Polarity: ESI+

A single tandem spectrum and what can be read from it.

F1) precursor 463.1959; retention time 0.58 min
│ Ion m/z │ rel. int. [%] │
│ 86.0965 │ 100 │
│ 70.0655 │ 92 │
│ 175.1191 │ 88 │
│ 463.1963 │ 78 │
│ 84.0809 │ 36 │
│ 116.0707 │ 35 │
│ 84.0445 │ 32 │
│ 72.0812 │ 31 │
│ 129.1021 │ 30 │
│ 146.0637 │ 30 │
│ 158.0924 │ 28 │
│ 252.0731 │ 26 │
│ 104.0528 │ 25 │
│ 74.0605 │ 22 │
C17H31N6O7S+; most likely C17H30N6O7S as [M+H]+. No structure assigned.
Annotated peaks: 463.1963 precursor | 252.0731 C9H10N5O4+ | 175.1191 C6H15N4O2+ | 158.0924 C6H12N3O2+ | 146.0637 C6H12NOS+ | 129.1021 C6H13N2O+ | 116.0707 C5H10NO2+ | 104.0528 C4H10NS+ | 86.0965 C5H12N+ | 84.0809 C5H10N+ | 84.0445 C4H6NO+ | 74.0605 C3H8NO+ | 72.0812 C4H10N+ | 70.0655 C4H8N+
